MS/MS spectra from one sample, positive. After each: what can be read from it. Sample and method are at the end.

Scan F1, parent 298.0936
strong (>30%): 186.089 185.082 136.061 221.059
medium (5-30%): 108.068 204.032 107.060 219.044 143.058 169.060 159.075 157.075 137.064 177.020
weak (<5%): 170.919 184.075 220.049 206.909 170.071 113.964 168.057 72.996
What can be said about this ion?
No confident match or formula. Elutes at 0.7 min.

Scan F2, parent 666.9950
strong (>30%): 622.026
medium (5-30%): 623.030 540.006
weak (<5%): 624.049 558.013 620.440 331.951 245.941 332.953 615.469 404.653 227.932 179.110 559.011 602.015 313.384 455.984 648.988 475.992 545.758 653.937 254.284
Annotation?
Formula candidates: C21H19N2O19S2+ 0.09. Elutes at 1.1 min.

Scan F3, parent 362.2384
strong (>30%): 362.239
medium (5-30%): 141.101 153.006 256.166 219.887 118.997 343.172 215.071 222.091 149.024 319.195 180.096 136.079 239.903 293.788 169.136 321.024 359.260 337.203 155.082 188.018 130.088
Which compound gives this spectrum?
Tentative composition C18H33N3NaO3+. Another ion of the same compound would help confirm this. Elutes at 2.9 min.

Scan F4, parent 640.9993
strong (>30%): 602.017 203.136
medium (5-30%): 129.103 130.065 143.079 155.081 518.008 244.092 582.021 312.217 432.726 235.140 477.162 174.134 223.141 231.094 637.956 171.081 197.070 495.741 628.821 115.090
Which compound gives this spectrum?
By mass alone: 130.065 C9H8N+, 129.103 C6H13N2O+. Often a marker: 130.065 (indole methylene); isomers are possible. Elutes at 3.7 min.

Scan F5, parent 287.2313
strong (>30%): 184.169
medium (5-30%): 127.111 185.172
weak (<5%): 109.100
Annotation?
Likely carboxymethyl-dimethyl-[3-(octanoylamino)propyl]azanium, CCCCCCCC(=O)NCCC[N+](C)(C)CC(=O)[O-] (C15H30N2O3, [M+H]+). Elutes at 4.4 min.
Annotated peaks: 127.111: C8H15O+; 184.169: C11H22NO+
Chance of each structure for C15H30N2O3 [M+H]+: carboxymethyl-dimethyl-[3-(octanoylamino)propyl]azanium, CCCCCCCC(=O)NCCC[N+](C)(C)CC(=O)[O-] 0.82; not listed 0.18

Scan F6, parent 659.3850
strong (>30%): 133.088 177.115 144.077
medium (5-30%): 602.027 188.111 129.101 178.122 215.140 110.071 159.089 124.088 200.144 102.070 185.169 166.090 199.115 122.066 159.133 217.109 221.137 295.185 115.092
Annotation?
Tentative composition C32H51N8O7+. This spectrum alone may not be enough to confirm it. Elutes at 5.2 min.
Annotated peaks: 110.071: C5H8N3+; 129.101: C6H13N2O+; 144.077: C5H10N3O2+; 178.122: C11H16NO+; 200.144: C14H18N+; 217.109: C11H13N4O+
Chance of each structure for C32H50N8O7 [M+H]+: CC(C)CC(NC(=O)C(Cc1cnc[nH]1)NC(=O)C(N)C(C)C)C(=O)N1CCCC1C(=O)N1CCCC1C(=O)N1CCCC1C(=O)O 0.18; CCC(C)C(NC(=O)C(Cc1cnc[nH]1)NC(=O)C(N)C(C)C)C(=O)N1CCCC1C(=O)N1CCCC1C(=O)N1CCCC1C(=O)O (in silico) 0.03; not listed 0.79

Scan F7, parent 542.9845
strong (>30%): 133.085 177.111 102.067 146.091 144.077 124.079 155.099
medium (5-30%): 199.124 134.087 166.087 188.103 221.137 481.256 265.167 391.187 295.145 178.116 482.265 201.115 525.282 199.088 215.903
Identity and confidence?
By mass alone: 146.091 C5H12N3O2+. Elutes at 5.4 min.

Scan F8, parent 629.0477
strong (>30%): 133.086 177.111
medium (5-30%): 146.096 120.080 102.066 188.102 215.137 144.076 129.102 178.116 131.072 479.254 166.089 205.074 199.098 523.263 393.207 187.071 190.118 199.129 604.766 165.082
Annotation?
By mass alone: 146.096 C10H12N+, 120.080 C8H10N+. Often a marker: 120.080 (phenylalanine immonium); isomers are possible. Elutes at 5.6 min.

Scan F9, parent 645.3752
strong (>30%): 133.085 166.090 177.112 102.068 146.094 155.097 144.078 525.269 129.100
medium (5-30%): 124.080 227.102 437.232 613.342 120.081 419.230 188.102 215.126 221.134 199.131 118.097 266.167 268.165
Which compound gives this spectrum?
By mass alone: 120.081 C8H10N+, 118.097 C4H12N3O+. Often a marker: 120.081 (phenylalanine immonium); isomers are possible. Elutes at 5.6 min.

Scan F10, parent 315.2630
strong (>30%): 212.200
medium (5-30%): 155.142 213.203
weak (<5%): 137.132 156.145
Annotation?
[M+H]+ of C17H34N2O3; best candidate, uncertain: 2-[3-(decanoylamino)propyl-dimethylazaniumyl]acetate, CCCCCCCCCC(=O)NCCC[N+](C)(C)CC(=O)[O-]. Elutes at 5.9 min.
Annotated peaks: 155.142: C10H19O+; 212.200: C13H26NO+
Chance of each structure for C17H34N2O3 [M+H]+: 2-[3-(decanoylamino)propyl-dimethylazaniumyl]acetate, CCCCCCCCCC(=O)NCCC[N+](C)(C)CC(=O)[O-] 0.54; not listed 0.46

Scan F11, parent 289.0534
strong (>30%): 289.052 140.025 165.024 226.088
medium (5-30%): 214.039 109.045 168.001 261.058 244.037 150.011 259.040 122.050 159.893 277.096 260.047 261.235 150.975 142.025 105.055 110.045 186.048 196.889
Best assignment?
[M+H]+ of C15H10ClFN2O; best candidate, uncertain: Norfludiazepam, O=C1CN=C(c2ccccc2F)c2cc(Cl)ccc2N1. Elutes at 6.2 min.

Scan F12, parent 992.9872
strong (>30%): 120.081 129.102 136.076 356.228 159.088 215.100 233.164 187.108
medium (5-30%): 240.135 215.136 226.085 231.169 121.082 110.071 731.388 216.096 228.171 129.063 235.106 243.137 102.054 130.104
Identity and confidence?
By mass alone: 136.076 C8H10NO+, 120.081 C8H10N+, 102.054 C4H8NO2+. Often a marker: 136.076 (tyrosine immonium), 120.081 (phenylalanine immonium); isomers are possible. Elutes at 6.4 min.

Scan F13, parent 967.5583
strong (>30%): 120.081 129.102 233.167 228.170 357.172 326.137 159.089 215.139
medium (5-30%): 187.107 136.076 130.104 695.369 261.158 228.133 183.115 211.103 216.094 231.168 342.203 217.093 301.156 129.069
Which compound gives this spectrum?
By mass alone: 129.069 C10H9+, 120.081 C8H10N+. Often a marker: 120.081 (phenylalanine immonium); isomers are possible. Elutes at 6.4 min.

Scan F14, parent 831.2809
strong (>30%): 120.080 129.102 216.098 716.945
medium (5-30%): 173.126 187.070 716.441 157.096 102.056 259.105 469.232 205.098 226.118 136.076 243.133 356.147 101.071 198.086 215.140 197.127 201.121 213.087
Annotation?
By mass alone: 120.080 C8H10N+, 102.056 C4H8NO2+, 101.071 C4H9N2O+. Often a marker: 120.080 (phenylalanine immonium); isomers are possible. Elutes at 6.7 min.

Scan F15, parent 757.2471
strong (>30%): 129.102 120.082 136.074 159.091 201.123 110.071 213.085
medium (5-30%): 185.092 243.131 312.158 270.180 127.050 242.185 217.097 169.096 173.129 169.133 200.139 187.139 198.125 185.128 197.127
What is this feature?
By mass alone: 120.082 C8H10N+. Often a marker: 120.082 (phenylalanine immonium); isomers are possible. Elutes at 6.8 min.

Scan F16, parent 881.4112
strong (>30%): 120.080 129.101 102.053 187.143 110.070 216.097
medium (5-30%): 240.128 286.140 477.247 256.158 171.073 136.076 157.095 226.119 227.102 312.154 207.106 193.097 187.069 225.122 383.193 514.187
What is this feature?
By mass alone: 120.080 C8H10N+, 102.053 C4H8NO2+. Often a marker: 120.080 (phenylalanine immonium); isomers are possible. Elutes at 6.8 min.

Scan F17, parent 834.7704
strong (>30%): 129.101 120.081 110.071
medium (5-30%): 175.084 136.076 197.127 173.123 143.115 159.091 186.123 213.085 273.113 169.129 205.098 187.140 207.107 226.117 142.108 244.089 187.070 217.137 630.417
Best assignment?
By mass alone: 120.081 C8H10N+. Often a marker: 120.081 (phenylalanine immonium); isomers are possible. Elutes at 6.8 min.

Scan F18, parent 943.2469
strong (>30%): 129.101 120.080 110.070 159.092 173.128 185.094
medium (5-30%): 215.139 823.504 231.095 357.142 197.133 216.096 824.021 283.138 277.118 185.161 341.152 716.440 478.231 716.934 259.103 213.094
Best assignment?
By mass alone: 120.080 C8H10N+. Often a marker: 120.080 (phenylalanine immonium); isomers are possible. Elutes at 6.8 min.

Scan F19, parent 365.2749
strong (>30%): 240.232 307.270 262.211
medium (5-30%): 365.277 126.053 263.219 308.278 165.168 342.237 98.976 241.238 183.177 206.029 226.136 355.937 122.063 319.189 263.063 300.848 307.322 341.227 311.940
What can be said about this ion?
Likely Lauramidopropyl betaine, CCCCCCCCCCCC(=O)NCCC[N+](C)(C)CC(=O)[O-] or a close isomer (C19H38N2O3, [M+Na]+). Likely class: Carboxylic acids and derivatives. Elutes at 6.9 min.
Annotated peaks: 126.053: C4H9NNaO2+; 240.232: C15H30NO+; 262.211: C15H29NNaO+; 307.270: C17H36N2NaO+; 365.277: precursor
Chance of each structure for C19H38N2O3 [M+Na]+: Lauramidopropyl betaine, CCCCCCCCCCCC(=O)NCCC[N+](C)(C)CC(=O)[O-] 0.90; not listed 0.10

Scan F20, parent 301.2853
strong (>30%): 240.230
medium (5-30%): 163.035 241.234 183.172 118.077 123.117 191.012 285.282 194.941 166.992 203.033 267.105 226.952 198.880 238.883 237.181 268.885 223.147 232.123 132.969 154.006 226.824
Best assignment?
Tentative composition C17H37N2O2+. Elutes at 7.1 min.
Annotated peaks: 123.117: C9H15+; 240.230: C15H30NO+
Chance of each structure for C17H36N2O2 [M+H]+: lauramidopropyl dimethylamine oxide, CCCCCCCCCCCC(=O)NCCC[N+](C)(C)[O-] 0.40; N-[3-(1-hydroxyethylamino)propyl]dodecanamide, CCCCCCCCCCCC(=O)NCCCNC(C)O 0.04; N-[3-(2-hydroxyethylamino)propyl]dodecanamide, CCCCCCCCCCCC(=O)NCCCNCCO 0.04; not listed 0.52

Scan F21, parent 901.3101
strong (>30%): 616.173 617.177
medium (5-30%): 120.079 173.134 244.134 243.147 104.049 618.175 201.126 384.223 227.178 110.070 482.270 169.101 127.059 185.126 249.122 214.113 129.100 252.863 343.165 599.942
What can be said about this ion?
By mass alone: 169.101 C13H13+, 104.049 C7H6N+. Elutes at 7.4 min.

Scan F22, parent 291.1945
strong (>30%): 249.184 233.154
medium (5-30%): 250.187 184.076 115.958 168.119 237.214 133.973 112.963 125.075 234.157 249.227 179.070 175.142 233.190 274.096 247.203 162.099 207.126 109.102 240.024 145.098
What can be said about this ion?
Tentative composition C18H27O3+. Elutes at 8.5 min.
Annotated peaks: 109.102: C8H13+; 179.070: C10H11O3+; 233.154: C15H21O2+; 233.190: C16H25O+; 249.184: C16H25O2+

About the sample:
Source: Homo sapiens
MS platform: maXis
Method: aqueous extract, maXis
Material: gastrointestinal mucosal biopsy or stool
Data set: Human dataset
Repository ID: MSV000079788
